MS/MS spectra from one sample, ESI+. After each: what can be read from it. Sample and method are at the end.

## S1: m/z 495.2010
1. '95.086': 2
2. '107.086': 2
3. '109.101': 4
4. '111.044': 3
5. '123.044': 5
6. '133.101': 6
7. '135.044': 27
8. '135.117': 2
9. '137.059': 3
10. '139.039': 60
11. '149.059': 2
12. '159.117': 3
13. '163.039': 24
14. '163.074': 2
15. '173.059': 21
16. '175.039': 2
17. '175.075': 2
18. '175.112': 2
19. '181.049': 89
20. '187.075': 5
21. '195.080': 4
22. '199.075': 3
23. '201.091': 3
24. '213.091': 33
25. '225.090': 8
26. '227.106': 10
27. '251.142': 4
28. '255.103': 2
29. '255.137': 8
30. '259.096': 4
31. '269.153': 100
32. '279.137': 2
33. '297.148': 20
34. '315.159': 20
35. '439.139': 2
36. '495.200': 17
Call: Tentative composition C28H31O8+. (p = 0.55). tR 303 s.

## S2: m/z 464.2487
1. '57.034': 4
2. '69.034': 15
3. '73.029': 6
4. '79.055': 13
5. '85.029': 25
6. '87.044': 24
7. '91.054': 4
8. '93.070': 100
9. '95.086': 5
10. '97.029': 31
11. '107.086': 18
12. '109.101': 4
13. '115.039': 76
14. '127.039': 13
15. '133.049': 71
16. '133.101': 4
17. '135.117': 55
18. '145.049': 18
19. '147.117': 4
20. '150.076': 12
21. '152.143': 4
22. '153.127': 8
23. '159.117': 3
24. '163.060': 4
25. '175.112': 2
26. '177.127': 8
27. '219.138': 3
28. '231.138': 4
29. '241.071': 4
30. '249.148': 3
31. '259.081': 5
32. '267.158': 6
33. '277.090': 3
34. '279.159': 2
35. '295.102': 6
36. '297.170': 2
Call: [M+NH4]+ of C21H34O10; a weak lead is CC1(C)C2C=C(COC3OC(COC4OCC(O)(CO)C4O)C(O)C(O)C3O)CC1C2 or something close to it. Class: Prenol lipids. (p = 0.51). tR 309 s.
Candidates for C21H34O10 [M+NH4]+, with the chance of each: 0.07 CC1(C)C2CC=C(COC3OC(COC4OCC(O)(CO)C4O)C(O)C(O)C3O)C1C2; 0.06 CC1(C)C2CC=C(COC3OC(COC4OC(CO)C(O)C4O)C(O)C(O)C3O)C1C2; 0.06 CC1(C)C2C=C(COC3OC(COC4OCC(O)(CO)C4O)C(O)C(O)C3O)CC1C2; 0.05 CC1(C)C2CC=C(COC3OC(COC4OCC(O)C(O)C4O)C(O)C(O)C3O)C1C2; 0.76 something else

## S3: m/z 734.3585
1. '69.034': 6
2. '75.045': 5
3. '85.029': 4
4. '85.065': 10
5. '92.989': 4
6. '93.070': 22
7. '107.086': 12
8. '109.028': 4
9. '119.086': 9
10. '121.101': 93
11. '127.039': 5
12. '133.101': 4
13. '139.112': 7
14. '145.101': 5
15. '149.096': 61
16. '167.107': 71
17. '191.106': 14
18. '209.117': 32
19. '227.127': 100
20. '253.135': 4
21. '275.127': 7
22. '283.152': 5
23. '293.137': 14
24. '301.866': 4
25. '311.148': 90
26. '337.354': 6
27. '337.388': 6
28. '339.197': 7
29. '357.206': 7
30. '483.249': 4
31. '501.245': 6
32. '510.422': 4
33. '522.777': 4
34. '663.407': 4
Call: Fragments with one fitting formula: 167.107 C10H15O2+, 149.096 C10H13O+, 121.101 C9H13+, 107.086 C8H11+, 93.070 C7H9+. Ranked ion formulas (unconfirmed): C34H56NO16+, score 0.60; C47H48N3O5+, score 0.12. Top candidate: [M+NH4]+ of C34H52O16. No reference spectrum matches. tR 290 s.

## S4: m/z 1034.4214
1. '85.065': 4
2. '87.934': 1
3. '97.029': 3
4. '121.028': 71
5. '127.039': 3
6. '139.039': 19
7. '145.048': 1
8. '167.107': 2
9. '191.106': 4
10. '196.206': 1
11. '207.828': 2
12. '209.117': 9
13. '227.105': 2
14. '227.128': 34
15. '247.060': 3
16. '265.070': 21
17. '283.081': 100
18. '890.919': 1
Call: C50H68NO22+; most likely C25H32O11 as [2M+NH4]+. No structure assigned. This ion alone may not settle the call. (p = 0.81). tR 299 s.

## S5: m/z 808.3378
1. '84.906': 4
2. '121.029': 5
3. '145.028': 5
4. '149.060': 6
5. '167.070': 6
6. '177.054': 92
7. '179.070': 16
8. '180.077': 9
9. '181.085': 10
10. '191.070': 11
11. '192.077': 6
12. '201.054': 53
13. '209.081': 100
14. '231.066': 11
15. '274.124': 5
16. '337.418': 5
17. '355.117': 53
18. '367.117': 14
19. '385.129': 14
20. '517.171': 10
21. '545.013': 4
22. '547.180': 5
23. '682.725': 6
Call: Tentative composition C39H54NO17+. (p = 0.74). tR 301 s.

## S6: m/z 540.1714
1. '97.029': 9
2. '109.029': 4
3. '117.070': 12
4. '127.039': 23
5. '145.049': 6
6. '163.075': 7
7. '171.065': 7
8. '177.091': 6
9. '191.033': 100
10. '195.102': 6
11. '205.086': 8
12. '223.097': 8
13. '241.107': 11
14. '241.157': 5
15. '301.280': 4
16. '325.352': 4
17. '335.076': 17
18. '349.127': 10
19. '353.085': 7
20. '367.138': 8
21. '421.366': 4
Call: Tentative composition C24H30NO13+. (p = 0.65). tR 294 s.

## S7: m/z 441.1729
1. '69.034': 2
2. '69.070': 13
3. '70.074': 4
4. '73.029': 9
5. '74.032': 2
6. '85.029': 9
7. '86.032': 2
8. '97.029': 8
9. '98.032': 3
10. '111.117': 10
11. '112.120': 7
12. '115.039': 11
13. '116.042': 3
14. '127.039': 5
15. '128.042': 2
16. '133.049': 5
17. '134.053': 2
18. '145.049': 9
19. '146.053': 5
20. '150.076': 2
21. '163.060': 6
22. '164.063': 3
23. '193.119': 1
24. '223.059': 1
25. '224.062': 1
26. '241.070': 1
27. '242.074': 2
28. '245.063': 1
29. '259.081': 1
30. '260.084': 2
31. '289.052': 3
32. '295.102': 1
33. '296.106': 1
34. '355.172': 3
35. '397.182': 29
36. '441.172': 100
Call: Losses from the precursor: CO2 to 397.182, C3H2O3 to 355.172. C19H30NaO10+; most likely C19H30O10 as [M+Na]+. No structure assigned. This scan alone may not settle the call. (p = 0.93). tR 309 s.
Candidates for C19H30O10 [M+Na]+, with the chance of each: 0.15 CC(C)C1=CC(OC2OC(COC(=O)CC(=O)O)C(O)C(O)C2O)C(C)(O)CC1; 0.04 C=CC(C)(O)CCC=C(C)COC1OC(COC(=O)CC(=O)O)C(O)C(O)C1O (in silico); 0.81 something else

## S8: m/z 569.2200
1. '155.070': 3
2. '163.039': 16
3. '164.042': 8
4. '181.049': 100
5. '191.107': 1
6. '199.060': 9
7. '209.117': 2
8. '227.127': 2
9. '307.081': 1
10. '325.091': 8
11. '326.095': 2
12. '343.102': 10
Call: Tentative composition C25H38NaO13+. This ion alone may not settle the call. (p = 0.52). tR 297 s.

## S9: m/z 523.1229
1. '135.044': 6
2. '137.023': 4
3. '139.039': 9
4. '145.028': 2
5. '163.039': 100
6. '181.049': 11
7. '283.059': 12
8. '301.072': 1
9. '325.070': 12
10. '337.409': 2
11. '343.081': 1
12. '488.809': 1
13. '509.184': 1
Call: C27H23O11+; most likely C27H22O11 as [M+H]+. No structure assigned. (p = 0.80). tR 306 s.

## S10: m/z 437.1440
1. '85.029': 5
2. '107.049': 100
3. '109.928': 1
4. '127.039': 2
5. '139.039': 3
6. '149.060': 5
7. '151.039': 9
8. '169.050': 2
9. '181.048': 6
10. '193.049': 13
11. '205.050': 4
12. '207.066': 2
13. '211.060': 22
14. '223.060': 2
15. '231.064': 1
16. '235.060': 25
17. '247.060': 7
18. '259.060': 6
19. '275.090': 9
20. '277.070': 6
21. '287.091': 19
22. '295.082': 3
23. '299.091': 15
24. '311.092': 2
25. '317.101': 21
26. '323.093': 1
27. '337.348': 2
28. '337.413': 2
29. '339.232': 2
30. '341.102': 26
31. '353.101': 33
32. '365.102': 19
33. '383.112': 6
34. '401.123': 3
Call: Likely Nothofagin, O=C(CCc1ccc(O)cc1)c1c(O)cc(O)c(C2OC(CO)C(O)C(O)C2O)c1O or a close isomer (C21H24O10, [M+H]+). Class: Linear 1,3-diarylpropanoids. (p = 0.74). tR 281 s.
Candidates for C21H24O10 [M+H]+, with the chance of each: 0.47 Nothofagin, O=C(CCc1ccc(O)cc1)c1c(O)cc(O)c(C2OC(CO)C(O)C(O)C2O)c1O; 0.03 Phloridzin, O=C(CCc1ccc(O)cc1)c1c(O)cc(O)cc1OC1OC(CO)C(O)C(O)C1O; 0.50 something else

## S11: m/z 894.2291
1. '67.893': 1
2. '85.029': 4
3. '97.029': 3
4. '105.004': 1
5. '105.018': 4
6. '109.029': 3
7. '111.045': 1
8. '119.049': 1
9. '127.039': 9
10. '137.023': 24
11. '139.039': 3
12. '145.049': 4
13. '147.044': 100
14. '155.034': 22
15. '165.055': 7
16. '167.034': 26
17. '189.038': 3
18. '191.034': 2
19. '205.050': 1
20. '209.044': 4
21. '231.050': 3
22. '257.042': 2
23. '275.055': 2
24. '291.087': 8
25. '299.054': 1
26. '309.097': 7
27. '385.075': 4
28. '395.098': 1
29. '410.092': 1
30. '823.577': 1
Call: Fragments with one fitting formula: 155.034 C7H7O4+, 127.039 C6H7O3+. No confident formula. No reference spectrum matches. tR 288 s.

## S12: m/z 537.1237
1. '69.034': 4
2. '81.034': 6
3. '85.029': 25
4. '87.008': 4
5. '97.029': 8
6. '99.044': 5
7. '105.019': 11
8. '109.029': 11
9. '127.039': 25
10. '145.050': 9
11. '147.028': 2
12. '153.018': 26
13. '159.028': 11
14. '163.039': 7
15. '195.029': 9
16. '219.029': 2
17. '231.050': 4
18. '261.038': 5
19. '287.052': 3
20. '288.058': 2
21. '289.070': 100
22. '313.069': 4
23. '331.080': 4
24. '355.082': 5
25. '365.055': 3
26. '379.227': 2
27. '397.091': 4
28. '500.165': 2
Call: [M+H]+ of C24H24O14; a weak lead is O=C(O)CC(=O)OCC1OC(Oc2cc(O)c3c(c2)OC(c2ccc(O)c(O)c2)CC3=O)C(O)C(O)C1O or something close to it. Class: Flavonoids. (p = 0.53). tR 311 s.
Candidates for C24H24O14 [M+H]+, with the chance of each: 0.38 O=C(O)CC(=O)OCC1OC(Oc2cc(O)c3c(c2)OC(c2ccc(O)c(O)c2)CC3=O)C(O)C(O)C1O; 0.06 O=C(O)CC(=O)OCC1OC(Oc2cc(O)cc3c2C(=O)CC(c2ccc(O)c(O)c2)O3)C(O)C(O)C1O (in silico); 0.56 something else

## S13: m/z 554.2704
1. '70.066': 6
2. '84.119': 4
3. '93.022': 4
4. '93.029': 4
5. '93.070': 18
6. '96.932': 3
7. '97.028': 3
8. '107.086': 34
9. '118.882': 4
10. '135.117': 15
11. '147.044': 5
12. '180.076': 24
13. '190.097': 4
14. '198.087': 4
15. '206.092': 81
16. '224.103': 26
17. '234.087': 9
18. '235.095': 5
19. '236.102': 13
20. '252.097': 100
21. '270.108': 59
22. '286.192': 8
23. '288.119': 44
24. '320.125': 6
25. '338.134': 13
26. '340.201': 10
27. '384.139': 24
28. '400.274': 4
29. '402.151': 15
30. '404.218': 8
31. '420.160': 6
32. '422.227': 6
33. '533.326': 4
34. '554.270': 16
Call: Fragments with one fitting formula: 135.117 C10H15+, 107.086 C8H11+, 93.070 C7H9+. Ranked ion formulas (unconfirmed): C26H40N3O10+, score 0.39. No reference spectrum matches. tR 288 s.

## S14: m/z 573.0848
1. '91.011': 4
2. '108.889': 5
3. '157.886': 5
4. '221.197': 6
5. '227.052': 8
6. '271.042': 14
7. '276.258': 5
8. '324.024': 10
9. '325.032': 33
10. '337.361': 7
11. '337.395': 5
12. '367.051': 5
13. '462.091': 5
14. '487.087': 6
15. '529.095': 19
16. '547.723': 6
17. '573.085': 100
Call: Losses from the precursor: CO2 to 529.095. [M+Na]+ of C24H22O15; a weak lead is Quercetin 3-O-malonylglucoside, O=C(O)CC(=O)OCC1OC(Oc2c(-c3ccc(O)c(O)c3)oc3cc(O)cc(O)c3c2=O)C(O)C(O)C1O or something close to it. Class: Flavonoids. (p = 0.53). tR 283 s.
Candidates for C24H22O15 [M+Na]+, with the chance of each: 0.53 Quercetin 3-O-malonylglucoside, O=C(O)CC(=O)OCC1OC(Oc2c(-c3ccc(O)c(O)c3)oc3cc(O)cc(O)c3c2=O)C(O)C(O)C1O; 0.07 O=C(O)CC(=O)OC1C(O)C(CO)OC(Oc2c(-c3ccc(O)c(O)c3)oc3cc(O)cc(O)c3c2=O)C1O; 0.05 O=C(O)CC(=O)OC1C(Oc2c(-c3ccc(O)c(O)c3)oc3cc(O)cc(O)c3c2=O)OC(CO)C(O)C1O; 0.35 something else

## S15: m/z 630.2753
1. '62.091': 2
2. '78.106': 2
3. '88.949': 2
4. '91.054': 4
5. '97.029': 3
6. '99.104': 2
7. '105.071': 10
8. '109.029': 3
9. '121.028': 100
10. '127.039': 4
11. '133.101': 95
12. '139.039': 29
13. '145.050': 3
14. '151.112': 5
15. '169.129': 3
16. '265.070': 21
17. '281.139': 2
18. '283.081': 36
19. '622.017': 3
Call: C29H44NO14+; most likely C29H40O14 as [M+NH4]+. No structure assigned. This scan alone may not settle the call. (p = 0.88). tR 277 s.

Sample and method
Sample origin: Plectranthus bipinnatus
Instrument: Orbitrap Fusion
Material: stem
Setting: botanical garden, adult live plants
Study: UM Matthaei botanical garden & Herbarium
